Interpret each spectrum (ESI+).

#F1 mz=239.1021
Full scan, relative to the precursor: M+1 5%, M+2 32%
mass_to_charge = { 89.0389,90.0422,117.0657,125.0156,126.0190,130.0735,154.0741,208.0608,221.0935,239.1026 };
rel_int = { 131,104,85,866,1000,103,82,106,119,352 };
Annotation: Composition C13H17ClNO+; not identified further. The selected precursor is its M+1 isotope peak. Eluted at 14.8 min. Energy setting: 53.

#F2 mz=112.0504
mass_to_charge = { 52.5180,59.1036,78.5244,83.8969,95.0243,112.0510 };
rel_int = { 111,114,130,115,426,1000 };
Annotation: Composition C4H6N3O+; not identified further. This scan alone may not settle the call. Eluted at 14.8 min. Energy setting: 53.

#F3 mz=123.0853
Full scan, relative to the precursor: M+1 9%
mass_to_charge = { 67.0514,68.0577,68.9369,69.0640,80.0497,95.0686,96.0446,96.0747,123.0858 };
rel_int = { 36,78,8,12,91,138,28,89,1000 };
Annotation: Precursor loses HCN to 96.0747. No formula scored well. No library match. Eluted at 14.8 min. Energy setting: 53.

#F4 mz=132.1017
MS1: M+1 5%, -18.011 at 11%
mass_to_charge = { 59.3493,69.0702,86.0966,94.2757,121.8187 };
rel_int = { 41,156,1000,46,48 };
annotation = ["","C5H9+ (CH5NO2 lost)","C5H12N+ (CH2O2 lost)","",""]
Annotation: Likely formula C6H13NO2 ([M+H]+, ion C6H14NO2+). Confidence 0.99. Eluted at 14.8 min. Energy setting: 53.
Candidates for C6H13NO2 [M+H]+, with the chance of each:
  Isoleucine, CCC(C)C(N)C(=O)O, p=15%
  Norleucine, CCCCC(N)C(=O)O, p=6%
  none of these, p=79%

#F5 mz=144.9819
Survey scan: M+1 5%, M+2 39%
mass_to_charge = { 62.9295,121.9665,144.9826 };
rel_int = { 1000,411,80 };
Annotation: Likely inorganic or metal-containing ion. This scan alone may not settle the call. Confidence 0.78. Eluted at 14.8 min. Energy setting: 53.

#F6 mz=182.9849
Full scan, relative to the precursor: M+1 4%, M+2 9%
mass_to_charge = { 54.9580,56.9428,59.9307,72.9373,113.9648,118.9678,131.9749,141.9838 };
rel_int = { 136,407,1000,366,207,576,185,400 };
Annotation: Likely inorganic or metal-containing ion. Confidence 0.80. Eluted at 14.8 min. Energy setting: 53.

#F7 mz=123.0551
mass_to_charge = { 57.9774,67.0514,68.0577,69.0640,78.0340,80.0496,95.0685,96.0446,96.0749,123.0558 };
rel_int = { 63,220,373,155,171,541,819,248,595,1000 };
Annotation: Composition C6H7N2O+; not identified further. The spectrum may be mixed. Eluted at 14.8 min. Energy setting: 53.

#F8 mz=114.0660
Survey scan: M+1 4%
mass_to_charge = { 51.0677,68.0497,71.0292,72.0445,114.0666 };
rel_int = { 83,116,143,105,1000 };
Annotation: Likely formula C4H7N3O ([M+H]+, ion C4H8N3O+). Eluted at 14.8 min. Energy setting: 53.

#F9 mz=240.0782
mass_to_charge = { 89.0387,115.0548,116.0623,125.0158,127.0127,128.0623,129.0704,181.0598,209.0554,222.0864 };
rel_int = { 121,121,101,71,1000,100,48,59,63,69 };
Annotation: Best ion formula, uncertain: C12H15ClNO2+. The call may need more than this one scan. Much of the strong signal is not assigned to this ion. The spectrum may be mixed. Eluted at 14.8 min. Energy setting: 53.

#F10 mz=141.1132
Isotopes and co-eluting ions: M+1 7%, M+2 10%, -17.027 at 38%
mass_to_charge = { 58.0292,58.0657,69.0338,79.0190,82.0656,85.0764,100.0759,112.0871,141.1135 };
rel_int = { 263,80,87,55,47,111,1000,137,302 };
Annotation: Composition C6H13N4+; not identified further. Much of the strong signal is not assigned to this ion. Eluted at 14.8 min. Energy setting: 53.

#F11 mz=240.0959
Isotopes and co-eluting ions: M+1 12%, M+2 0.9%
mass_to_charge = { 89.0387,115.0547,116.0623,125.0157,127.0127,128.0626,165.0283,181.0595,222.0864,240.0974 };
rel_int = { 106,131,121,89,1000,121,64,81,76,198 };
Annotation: Composition C13H17ClNO+; not identified further. The selected precursor is its M+2 isotope peak. Eluted at 14.9 min. Energy setting: 53.

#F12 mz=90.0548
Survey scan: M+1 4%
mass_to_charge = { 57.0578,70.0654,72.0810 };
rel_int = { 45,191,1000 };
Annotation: Best ion formula, uncertain: C3H8NO2+. Much of the strong signal is not assigned to this ion. Eluted at 14.9 min. Energy setting: 53.

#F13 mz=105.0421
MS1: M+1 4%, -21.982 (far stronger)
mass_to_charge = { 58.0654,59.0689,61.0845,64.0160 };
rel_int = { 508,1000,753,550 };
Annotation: Composition C4H6N2Na+; not identified further. This ion alone may not settle the call. Much of the strong signal is not assigned to this ion. Eluted at 14.9 min. Energy setting: 53.

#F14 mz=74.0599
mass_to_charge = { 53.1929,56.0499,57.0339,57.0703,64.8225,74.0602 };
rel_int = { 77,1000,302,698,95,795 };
annotation = ["","C3H6N+ (H2O lost)","C3H5O+ (NH3 lost)","","","precursor"]
Annotation: [M+H]+ of C3H7NO; best candidate, uncertain: Aminoacetone, CC(=O)CN. Confidence 0.50. The spectrum may be mixed. Eluted at 14.9 min. Energy setting: 53.
Candidates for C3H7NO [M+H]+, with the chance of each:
  Aminoacetone, CC(=O)CN, p=50%
  none of these, p=50%

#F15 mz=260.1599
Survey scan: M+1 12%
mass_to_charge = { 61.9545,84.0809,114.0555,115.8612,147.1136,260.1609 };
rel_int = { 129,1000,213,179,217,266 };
annotation = ["","C5H10N+","C5H8NO2+","","C6H15N2O2+","precursor"]
Annotation: Best ion formula, uncertain: C11H22N3O4+. Class: Carboxylic acids and derivatives. Confidence 0.82. Eluted at 14.9 min. Energy setting: 53.
Candidates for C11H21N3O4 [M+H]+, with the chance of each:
  KHP dipeptide, NCCCCC(N)C(=O)N1CC(O)CC1C(=O)O, p=30%
  CC(=O)NCCC(=O)NCCCCC(N)C(=O)O (in silico), p=3%
  none of these, p=67%

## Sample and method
Organism: Rattus norvegicus
Acquired on: Thermo Q Exactive Orbitrap
Time: 3 weeks treatment
Health: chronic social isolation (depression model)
Material: serum
Treatment: vehicle (saline)
Sample: chromatography: HILIC; SeQuant ZIC-HILIC (150 x 2.1mm,5um); group: Chronic social isolation
Dataset: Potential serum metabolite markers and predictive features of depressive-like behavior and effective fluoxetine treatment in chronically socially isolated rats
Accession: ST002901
